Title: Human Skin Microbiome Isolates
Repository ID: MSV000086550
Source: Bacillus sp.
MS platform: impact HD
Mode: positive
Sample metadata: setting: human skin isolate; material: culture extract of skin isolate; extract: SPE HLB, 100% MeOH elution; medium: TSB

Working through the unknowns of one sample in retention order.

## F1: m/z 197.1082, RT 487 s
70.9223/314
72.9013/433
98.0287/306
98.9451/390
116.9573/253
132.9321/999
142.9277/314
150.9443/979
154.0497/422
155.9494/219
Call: Unassigned.

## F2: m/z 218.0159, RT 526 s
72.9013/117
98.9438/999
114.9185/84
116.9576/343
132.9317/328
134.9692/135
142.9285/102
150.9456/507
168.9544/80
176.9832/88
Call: Likely inorganic or metal-containing ion.

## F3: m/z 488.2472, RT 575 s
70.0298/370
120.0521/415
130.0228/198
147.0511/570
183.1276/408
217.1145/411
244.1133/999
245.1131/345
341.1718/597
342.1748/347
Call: No annotation.

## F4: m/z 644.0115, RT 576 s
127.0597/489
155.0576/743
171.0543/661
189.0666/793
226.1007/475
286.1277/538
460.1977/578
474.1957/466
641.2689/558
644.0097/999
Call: Likely inorganic or metal-containing ion. This scan alone may not settle the call.

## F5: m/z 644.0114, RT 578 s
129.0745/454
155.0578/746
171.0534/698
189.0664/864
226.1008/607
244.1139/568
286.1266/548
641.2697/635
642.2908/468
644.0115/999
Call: Likely inorganic or metal-containing ion. This scan alone may not settle the call.

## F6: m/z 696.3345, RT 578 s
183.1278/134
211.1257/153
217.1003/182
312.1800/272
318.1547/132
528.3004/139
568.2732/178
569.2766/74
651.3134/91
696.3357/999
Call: Losses from the precursor: CH3NO to 651.3134.

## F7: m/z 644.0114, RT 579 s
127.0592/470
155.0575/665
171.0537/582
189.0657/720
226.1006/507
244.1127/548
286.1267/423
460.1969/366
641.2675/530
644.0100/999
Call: Likely inorganic or metal-containing ion. This scan alone may not settle the call.

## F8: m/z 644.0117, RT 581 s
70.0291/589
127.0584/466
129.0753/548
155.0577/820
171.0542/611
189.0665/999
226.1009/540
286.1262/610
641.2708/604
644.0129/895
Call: Likely inorganic or metal-containing ion. This scan alone may not settle the call.

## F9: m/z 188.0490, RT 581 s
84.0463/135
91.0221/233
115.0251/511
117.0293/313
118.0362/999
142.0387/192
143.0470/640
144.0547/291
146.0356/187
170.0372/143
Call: Losses from the precursor: H2O to 170.0372.

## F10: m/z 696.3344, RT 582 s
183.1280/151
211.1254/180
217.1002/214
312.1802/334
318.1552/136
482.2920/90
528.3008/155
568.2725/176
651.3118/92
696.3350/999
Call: Losses from the precursor: CH3NO to 651.3118.

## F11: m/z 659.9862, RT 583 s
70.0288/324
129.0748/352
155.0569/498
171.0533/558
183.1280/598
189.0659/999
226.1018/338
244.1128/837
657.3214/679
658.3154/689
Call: No annotation.

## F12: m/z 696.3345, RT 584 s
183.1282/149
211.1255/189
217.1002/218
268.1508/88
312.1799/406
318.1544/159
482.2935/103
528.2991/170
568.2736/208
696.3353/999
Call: No annotation.

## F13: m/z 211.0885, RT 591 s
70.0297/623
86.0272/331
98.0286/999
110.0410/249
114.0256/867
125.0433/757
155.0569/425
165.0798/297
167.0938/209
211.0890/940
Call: No confident match or formula.

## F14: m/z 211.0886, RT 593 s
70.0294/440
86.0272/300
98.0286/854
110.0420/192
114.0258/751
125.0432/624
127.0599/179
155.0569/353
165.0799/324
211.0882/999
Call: Unknown.

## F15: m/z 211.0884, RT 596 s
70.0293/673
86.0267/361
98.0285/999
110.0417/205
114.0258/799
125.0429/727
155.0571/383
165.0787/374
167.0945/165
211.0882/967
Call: Unassigned.

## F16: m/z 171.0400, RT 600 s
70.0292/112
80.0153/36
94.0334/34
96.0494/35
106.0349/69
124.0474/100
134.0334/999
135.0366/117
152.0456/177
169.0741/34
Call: Unassigned.
